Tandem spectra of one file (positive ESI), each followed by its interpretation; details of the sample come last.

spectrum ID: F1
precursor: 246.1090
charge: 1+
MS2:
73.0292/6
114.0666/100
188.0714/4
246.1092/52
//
Ion C9H16N3O5+, likely [M+H]+ of C9H15N3O5; structure open. Confidence 0.88. tR 8.1 min.
Assigned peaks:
73.0292 C3H5O2+
114.0666 C4H8N3O+
246.1092 C9H16N3O5+ precursor

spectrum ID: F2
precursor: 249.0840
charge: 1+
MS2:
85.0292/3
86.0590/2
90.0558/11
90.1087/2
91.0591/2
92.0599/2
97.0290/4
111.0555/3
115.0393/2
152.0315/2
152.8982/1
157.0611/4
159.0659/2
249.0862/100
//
Tentatively PyroGlu-Pro, O=C1CCC(C(=O)N2CCCC2C(=O)O)N1 or a related isomer (C10H14N2O4, [M+Na]+). Class: Carboxylic acids and derivatives. This ion alone may not settle the call. Confidence 0.54. tR 7.8 min.
Assigned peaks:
85.0292 C4H5O2+
90.0558 C3H8NO2+
97.0290 C5H5O2+
111.0555 C5H7N2O+
115.0393 C5H7O3+
152.0315 C5H7NNaO3+ (C5H7NO lost)
157.0611 C6H9N2O3+ (C4H5NaO lost)
159.0659 C7H11O4+ (C3H3N2Na lost)
249.0862 C10H14N2NaO4+ precursor

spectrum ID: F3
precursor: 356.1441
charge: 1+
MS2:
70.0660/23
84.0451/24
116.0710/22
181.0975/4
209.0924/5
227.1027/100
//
Mass differences fit C5H7NO3 to 227.1027. Small ions: 116.0710 C5H10NO2+, 84.0451 C4H6NO+, 70.0660 C4H8N+. Candidate ion formulas, none certain: C15H22N3O7+ 0.28. tR 7.8 min.

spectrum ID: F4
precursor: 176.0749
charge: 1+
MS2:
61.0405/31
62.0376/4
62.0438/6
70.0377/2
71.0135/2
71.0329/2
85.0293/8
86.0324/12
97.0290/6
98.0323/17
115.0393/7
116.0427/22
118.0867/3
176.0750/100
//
Ion formula probably C6H11N2O4+. What was isolated is the M+1 isotope of that ion. tR 8.1 min.

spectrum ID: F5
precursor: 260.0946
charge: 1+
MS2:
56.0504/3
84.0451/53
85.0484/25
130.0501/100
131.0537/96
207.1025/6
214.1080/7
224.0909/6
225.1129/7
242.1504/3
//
Small ions: 130.0501 C5H8NO3+, 84.0451 C4H6NO+. Candidate ion formulas, none certain: C11H18NO4S+ 0.45. The spectrum may be mixed. tR 7.8 min.

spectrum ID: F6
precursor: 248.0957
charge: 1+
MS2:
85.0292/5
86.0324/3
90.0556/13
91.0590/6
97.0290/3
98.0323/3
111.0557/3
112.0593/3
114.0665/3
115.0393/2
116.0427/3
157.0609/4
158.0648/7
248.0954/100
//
Tentatively 5,6-Dihydrouridine, O=C1CCN(C2OC(CO)C(O)C2O)C(=O)N1 (C9H14N2O6, [M+H]+). What was isolated is the M+1 isotope of that ion. Confidence 0.59. tR 7.8 min.

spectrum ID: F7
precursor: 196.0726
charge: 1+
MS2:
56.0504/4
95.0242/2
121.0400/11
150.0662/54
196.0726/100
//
Mass differences fit CH2O2 to 150.0662, C2H5NO2 to 121.0400. Candidate ion formulas, none certain: C8H10N3O3+ 0.74. The first would be C8H9N3O3 as [M+H]+. If C8H10N3O3+: fragment formulas: 150.0662 C7H8N3O+, 121.0400 C6H5N2O+, 56.0504 C3H6N+. tR 8.3 min.

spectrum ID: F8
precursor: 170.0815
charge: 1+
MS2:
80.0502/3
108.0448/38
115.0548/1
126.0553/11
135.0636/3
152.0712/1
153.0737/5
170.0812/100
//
Ion C8H12NO3+, likely [M+H]+ of C8H11NO3; structure open. Confidence 0.84. tR 8.4 min.
Assigned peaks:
80.0502 C5H6N+ (C3H6O3 lost)
108.0448 C6H6NO+ (C2H6O2 lost)
126.0553 C6H8NO2+ (C2H4O lost)
170.0812 C8H12NO3+ precursor

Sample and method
Sample origin: Homo sapiens
Mass spectrometer: Thermo Q Exactive HF hybrid Orbitrap
Preparation in this study: Stool polar metabolite extraction at 10 mg/mL; HILIC (SeQuant ZIC-pHILIC) LC-MS/MS on Thermo Q Exactive HF with data-dependent acquisition.
Sample: clinical group: peanut allergic; time: infancy; material: feces; chromatography: HILIC; SeQuant ZIC-pHILIC (150 x 2.1 mm,5um); allergic infant: Allergic infant
Dataset: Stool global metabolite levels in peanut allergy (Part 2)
